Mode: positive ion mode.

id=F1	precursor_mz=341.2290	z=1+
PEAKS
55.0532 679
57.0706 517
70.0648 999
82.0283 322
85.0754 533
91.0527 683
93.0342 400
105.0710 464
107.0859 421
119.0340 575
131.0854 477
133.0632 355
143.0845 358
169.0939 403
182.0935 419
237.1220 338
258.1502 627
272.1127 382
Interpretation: Small ions: 131.0854 C10H11+, 119.0340 C4H7O4+, 85.0754 C4H9N2+, 82.0283 C4H4NO+, 70.0648 C4H8N+. Commonly read as 70.0648 (proline immonium), though other structures fit. No confident formula. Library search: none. Eluted at 18.3 min.

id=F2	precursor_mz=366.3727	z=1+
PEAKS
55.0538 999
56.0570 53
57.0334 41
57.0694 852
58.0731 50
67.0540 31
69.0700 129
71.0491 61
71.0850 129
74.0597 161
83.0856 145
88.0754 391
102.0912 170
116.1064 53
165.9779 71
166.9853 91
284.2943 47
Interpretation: Likely formula C24H47NO ([M+H]+, ion C24H48NO+). A better scan would help confirm this. Eluted at 18.8 min.
Chance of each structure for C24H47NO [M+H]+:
N-cyclohexyloctadecanamide, CCCCCCCCCCCCCCCCCC(=O)NC1CCCCC1 (0.09)
something else (0.91)
Annotated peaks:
284.2943 C18H38NO+
116.1064 C6H14NO+
102.0912 C5H12NO+
88.0754 C4H10NO+
83.0856 C6H11+
74.0597 C3H8NO+
71.0850 C5H11+
71.0491 C4H7O+
69.0700 C5H9+
57.0694 C4H9+
57.0334 C3H5O+
55.0538 C4H7+

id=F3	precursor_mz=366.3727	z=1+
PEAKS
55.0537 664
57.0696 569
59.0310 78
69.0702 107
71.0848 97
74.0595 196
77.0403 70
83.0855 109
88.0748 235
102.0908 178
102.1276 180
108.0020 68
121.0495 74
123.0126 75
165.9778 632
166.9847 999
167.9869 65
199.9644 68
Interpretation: Likely formula C24H47NO ([M+H]+, ion C24H48NO+). Eluted at 18.9 min.
Chance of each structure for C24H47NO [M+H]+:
N-cyclohexyloctadecanamide, CCCCCCCCCCCCCCCCCC(=O)NC1CCCCC1 (0.12)
something else (0.88)
Annotated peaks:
102.1276 C6H16N+
102.0908 C5H12NO+
88.0748 C4H10NO+
83.0855 C6H11+
74.0595 C3H8NO+
71.0848 C5H11+
69.0702 C5H9+
57.0696 C4H9+
55.0537 C4H7+

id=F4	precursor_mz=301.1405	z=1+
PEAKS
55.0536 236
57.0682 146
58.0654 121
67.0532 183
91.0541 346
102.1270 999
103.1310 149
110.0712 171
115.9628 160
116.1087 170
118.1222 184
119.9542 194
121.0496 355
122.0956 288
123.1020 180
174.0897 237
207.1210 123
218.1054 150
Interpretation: Ion formula probably C16H22NaO4+. A better scan would help confirm this. Some main peaks are unassigned, so the spectrum may be mixed. Eluted at 18.3 min.

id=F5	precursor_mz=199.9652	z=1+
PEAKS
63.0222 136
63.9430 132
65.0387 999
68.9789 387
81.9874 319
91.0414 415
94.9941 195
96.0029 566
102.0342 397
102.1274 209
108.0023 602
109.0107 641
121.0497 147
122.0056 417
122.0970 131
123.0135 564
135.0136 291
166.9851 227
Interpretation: Likely formula C7H5NS3 ([M+H]+, ion C7H6NS3+). Eluted at 18.7 min.
Chance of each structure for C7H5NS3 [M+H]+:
2-(disulfanyl)-1,3-benzothiazole, SSc1nc2ccccc2s1 (0.49)
something else (0.51)
Annotated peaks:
166.9851 C7H5NS2+•
135.0136 C7H5NS+•
123.0135 C6H5NS+•
122.0056 C6H4NS+
109.0107 C6H5S+
108.0023 C6H4S+•
102.0342 C7H4N+
96.0029 C5H4S+•
94.9941 C5H3S+
91.0414 C6H5N+•
81.9874 C4H2S+•
68.9789 C3HS+
65.0387 C5H5+
63.0222 C5H3+

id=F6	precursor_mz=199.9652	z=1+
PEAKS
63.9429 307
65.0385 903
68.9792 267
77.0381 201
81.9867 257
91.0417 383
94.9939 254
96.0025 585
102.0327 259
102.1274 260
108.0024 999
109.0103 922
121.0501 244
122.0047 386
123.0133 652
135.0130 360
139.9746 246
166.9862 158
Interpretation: Likely formula C7H5NS3 ([M+H]+, ion C7H6NS3+). Eluted at 18.7 min.
Chance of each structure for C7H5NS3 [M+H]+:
2-(disulfanyl)-1,3-benzothiazole, SSc1nc2ccccc2s1 (0.49)
something else (0.51)
Annotated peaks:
166.9862 C7H5NS2+•
139.9746 C6H4S2+•
135.0130 C7H5NS+•
123.0133 C6H5NS+•
109.0103 C6H5S+
108.0024 C6H4S+•
102.0327 C7H4N+
96.0025 C5H4S+•
94.9939 C5H3S+
91.0417 C6H5N+•
81.9867 C4H2S+•
77.0381 C6H5+
68.9792 C3HS+
65.0385 C5H5+

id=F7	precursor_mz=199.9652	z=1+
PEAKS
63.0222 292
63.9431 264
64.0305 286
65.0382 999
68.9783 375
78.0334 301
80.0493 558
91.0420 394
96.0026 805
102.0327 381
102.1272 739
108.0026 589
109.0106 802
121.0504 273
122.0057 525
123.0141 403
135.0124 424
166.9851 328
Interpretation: Likely formula C7H5NS3 ([M+H]+, ion C7H6NS3+). Eluted at 18.5 min.
Chance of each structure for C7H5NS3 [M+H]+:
2-(disulfanyl)-1,3-benzothiazole, SSc1nc2ccccc2s1 (0.49)
something else (0.51)
Annotated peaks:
166.9851 C7H5NS2+•
123.0141 C6H5NS+•
122.0057 C6H4NS+
109.0106 C6H5S+
108.0026 C6H4S+•
102.0327 C7H4N+
96.0026 C5H4S+•
91.0420 C6H5N+•
78.0334 C5H4N+
68.9783 C3HS+
65.0382 C5H5+
64.0305 C5H4+•
63.0222 C5H3+

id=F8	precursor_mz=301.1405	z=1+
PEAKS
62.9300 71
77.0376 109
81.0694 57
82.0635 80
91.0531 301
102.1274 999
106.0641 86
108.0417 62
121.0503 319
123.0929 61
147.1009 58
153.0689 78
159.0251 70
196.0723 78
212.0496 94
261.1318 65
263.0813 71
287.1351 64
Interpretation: Ion formula probably C16H22NaO4+. A better scan would help confirm this. Some main peaks are unassigned, so the spectrum may be mixed. Eluted at 18.4 min.

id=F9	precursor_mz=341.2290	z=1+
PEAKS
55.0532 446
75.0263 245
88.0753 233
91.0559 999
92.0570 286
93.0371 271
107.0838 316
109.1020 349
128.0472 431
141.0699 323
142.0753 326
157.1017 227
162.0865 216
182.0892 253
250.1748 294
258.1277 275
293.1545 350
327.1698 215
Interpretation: Small ions: 141.0699 C11H9+, 88.0753 C4H10NO+. No confident formula. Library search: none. Eluted at 18.3 min.

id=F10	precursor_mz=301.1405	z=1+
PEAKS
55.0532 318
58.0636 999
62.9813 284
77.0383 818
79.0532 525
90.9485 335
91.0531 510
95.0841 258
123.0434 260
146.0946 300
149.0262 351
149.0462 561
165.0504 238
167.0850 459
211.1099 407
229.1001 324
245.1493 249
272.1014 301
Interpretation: Small ions: 123.0434 C7H7O2+, 77.0383 C6H5+. No confident formula. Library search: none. Eluted at 18.5 min.

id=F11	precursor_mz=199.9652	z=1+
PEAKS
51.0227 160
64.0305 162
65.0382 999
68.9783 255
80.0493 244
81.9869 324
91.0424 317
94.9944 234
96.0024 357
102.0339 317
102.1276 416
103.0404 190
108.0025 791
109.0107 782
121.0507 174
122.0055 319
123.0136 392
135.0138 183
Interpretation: Likely formula C7H5NS3 ([M+H]+, ion C7H6NS3+). Eluted at 18.5 min.
Chance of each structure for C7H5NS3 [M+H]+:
2-(disulfanyl)-1,3-benzothiazole, SSc1nc2ccccc2s1 (0.49)
something else (0.51)
Annotated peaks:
135.0138 C7H5NS+•
123.0136 C6H5NS+•
122.0055 C6H4NS+
109.0107 C6H5S+
108.0025 C6H4S+•
102.0339 C7H4N+
96.0024 C5H4S+•
94.9944 C5H3S+
91.0424 C6H5N+•
81.9869 C4H2S+•
68.9783 C3HS+
65.0382 C5H5+
64.0305 C5H4+•
51.0227 C4H3+

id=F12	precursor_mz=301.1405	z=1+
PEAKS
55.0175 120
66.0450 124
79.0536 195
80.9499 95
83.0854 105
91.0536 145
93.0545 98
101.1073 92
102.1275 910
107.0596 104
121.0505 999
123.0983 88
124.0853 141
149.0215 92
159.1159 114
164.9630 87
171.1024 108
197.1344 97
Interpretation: Ion formula probably C14H17N6O2+. Eluted at 18.4 min.
Annotated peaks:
121.0505 C5H5N4+
107.0596 C6H7N2+
91.0536 C7H7+
83.0854 C6H11+
79.0536 C6H7+
55.0175 C3H3O+

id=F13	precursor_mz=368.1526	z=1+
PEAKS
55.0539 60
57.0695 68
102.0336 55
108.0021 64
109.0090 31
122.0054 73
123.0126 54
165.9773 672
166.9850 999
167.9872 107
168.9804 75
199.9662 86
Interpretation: Small ions: 102.0336 C7H4N+, 57.0695 C4H9+, 55.0539 C4H7+. Tentative formulas, best first: C18H26NO5S+ (score 0.47, explains 65%). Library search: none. Eluted at 18.7 min.

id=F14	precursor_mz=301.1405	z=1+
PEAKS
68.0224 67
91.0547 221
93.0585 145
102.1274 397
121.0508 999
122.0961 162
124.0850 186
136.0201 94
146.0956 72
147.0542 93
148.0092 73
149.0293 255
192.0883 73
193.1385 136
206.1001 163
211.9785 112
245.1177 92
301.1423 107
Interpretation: Ion formula probably C14H17N6O2+. Eluted at 18.3 min.

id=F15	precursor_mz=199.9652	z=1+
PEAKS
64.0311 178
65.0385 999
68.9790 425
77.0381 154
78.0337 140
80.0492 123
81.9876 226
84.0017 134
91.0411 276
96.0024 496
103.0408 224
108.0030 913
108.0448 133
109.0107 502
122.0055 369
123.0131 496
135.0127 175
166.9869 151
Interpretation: Likely formula C7H5NS3 ([M+H]+, ion C7H6NS3+). Eluted at 18.8 min.
Chance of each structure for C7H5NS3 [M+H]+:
2-(disulfanyl)-1,3-benzothiazole, SSc1nc2ccccc2s1 (0.49)
something else (0.51)
Annotated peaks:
135.0127 C7H5NS+•
123.0131 C6H5NS+•
122.0055 C6H4NS+
109.0107 C6H5S+
108.0030 C6H4S+•
103.0408 C7H5N+•
96.0024 C5H4S+•
91.0411 C6H5N+•
81.9876 C4H2S+•
78.0337 C5H4N+
77.0381 C6H5+
68.9790 C3HS+
65.0385 C5H5+
64.0311 C5H4+•

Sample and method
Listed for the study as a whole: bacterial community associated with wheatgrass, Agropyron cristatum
Instrument: Agilent iFunnel 6550 Q-ToF LC/MS System
Study design: Time-course study of the metabolic stability of control and wheatgrass-associated mixed microbial cultures.
Sample: material: mixed microbial culture
Study: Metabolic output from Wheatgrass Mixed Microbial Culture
